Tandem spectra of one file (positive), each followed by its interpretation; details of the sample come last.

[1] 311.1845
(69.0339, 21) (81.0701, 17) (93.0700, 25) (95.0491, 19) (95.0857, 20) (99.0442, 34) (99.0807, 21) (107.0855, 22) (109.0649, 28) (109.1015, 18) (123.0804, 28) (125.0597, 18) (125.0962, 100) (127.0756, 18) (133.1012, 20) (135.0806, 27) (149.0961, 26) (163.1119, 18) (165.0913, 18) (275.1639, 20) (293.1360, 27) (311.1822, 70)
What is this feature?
Ion formula probably C17H27O5+. Confidence 0.87. Eluted at 2.2 min.
Peaks: 69.0339: C4H5O+; 81.0701: C6H9+; 93.0700: C7H9+; 95.0491: C6H7O+; 95.0857: C7H11+; 99.0442: C5H7O2+; 99.0807: C6H11O+; 107.0855: C8H11+; 109.0649: C7H9O+; 109.1015: C8H13+; 125.0597: C7H9O2+; 127.0756: C7H11O2+; 149.0961: C10H13O+; 163.1119: C11H15O+; 165.0913: C10H13O2+; 275.1639: C17H23O3+ (2 H2O lost); 311.1822: C17H27O5+ precursor

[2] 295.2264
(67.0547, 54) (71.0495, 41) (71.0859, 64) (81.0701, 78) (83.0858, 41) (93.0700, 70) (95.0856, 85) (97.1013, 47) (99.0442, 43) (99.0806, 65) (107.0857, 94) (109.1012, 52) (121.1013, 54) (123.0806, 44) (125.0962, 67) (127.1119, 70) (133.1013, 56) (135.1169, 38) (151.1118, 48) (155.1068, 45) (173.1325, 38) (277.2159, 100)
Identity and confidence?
C18H31O3+; most likely C18H30O3 as [M+H]+. No structure assigned. Class: Fatty Acyls. Confidence 0.79. Eluted at 3.8 min.
Peaks: 67.0547: C5H7+; 71.0495: C4H7O+; 71.0859: C5H11+; 81.0701: C6H9+; 83.0858: C6H11+; 93.0700: C7H9+; 95.0856: C7H11+; 97.1013: C7H13+; 99.0442: C5H7O2+; 99.0806: C6H11O+; 107.0857: C8H11+; 109.1012: C8H13+; 127.1119: C8H15O+; 135.1169: C10H15+; 151.1118: C10H15O+; 155.1068: C9H15O2+; 277.2159: C18H29O2+ (H2O lost)

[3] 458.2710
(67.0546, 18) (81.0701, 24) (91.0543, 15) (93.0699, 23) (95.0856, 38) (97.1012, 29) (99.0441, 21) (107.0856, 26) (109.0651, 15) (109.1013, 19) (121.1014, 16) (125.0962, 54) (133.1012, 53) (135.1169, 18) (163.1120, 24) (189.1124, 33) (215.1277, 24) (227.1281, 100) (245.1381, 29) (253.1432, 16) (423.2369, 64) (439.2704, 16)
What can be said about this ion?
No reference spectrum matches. No formula scored well. Small ions: 163.1120 C11H15O+, 135.1169 C10H15+, 109.1013 C8H13+, 109.0651 C7H9O+, 107.0856 C8H11+, 99.0441 C5H7O2+, 97.1012 C7H13+, 95.0856 C7H11+, 93.0699 C7H9+, 91.0543 C7H7+, 81.0701 C6H9+, 67.0546 C5H7+. Eluted at 4.5 min.

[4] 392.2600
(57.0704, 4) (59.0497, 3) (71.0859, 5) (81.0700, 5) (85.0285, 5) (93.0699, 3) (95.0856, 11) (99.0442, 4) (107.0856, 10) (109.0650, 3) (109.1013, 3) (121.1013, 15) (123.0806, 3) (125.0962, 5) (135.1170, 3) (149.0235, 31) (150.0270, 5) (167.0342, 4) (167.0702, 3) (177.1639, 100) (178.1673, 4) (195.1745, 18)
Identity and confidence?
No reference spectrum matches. No formula scored well. Small ions: 107.0856 C8H11+, 95.0856 C7H11+, 81.0700 C6H9+, 71.0859 C5H11+. Eluted at 3.0 min.

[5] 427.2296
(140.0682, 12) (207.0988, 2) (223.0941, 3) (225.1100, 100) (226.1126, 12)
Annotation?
Ion formula probably C20H36NaO8+. Confidence 0.78. Eluted at 1.3 min.
Peaks: 225.1100: C10H18NaO4+

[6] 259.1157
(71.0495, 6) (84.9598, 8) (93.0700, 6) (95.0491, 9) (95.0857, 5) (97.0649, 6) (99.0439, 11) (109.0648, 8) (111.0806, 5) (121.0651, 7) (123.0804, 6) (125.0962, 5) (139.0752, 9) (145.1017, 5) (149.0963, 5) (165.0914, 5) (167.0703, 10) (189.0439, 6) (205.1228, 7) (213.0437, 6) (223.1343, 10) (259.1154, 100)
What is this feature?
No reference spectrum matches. No formula scored well. Small ions: 149.0963 C10H13O+, 145.1017 C11H13+, 121.0651 C8H9O+, 109.0648 C7H9O+, 97.0649 C6H9O+, 95.0857 C7H11+, 95.0491 C6H7O+, 93.0700 C7H9+, 71.0495 C4H7O+. Eluted at 1.5 min.

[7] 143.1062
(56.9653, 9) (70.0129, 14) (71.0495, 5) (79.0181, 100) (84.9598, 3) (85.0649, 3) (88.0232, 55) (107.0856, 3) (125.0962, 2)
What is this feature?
C8H15O2+; most likely C8H14O2 as [M+H]+. No structure assigned. Much of the strong signal is not assigned to this ion. Eluted at 4.0 min.

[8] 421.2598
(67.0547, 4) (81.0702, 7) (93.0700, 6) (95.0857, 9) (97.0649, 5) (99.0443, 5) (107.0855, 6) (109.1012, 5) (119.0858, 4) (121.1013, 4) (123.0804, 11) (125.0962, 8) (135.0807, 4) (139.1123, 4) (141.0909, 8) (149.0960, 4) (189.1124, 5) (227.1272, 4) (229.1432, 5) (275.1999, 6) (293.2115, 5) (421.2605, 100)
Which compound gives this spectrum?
Ion formula probably C24H37O6+. Another ion of the same compound would help confirm this. Confidence 0.62. Eluted at 3.7 min.
Peaks: 67.0547: C5H7+; 81.0702: C6H9+; 93.0700: C7H9+; 95.0857: C7H11+; 97.0649: C6H9O+; 99.0443: C5H7O2+; 107.0855: C8H11+; 109.1012: C8H13+; 119.0858: C9H11+; 139.1123: C9H15O+; 141.0909: C8H13O2+; 149.0960: C10H13O+; 189.1124: C9H17O4+; 227.1272: C12H19O4+; 229.1432: C12H21O4+; 275.1999: C18H27O2+; 293.2115: C18H29O3+; 421.2605: C24H37O6+ precursor

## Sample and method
Organism or sample type: Homo sapiens
Mass spectrometer: Q Exactive
Sample: clinical group: healthy; method: C18 positive ESI, Q Exactive; extract: ethanol-water (9:1); material: arm skin
Data set: Amerindians UrbanizationGradient
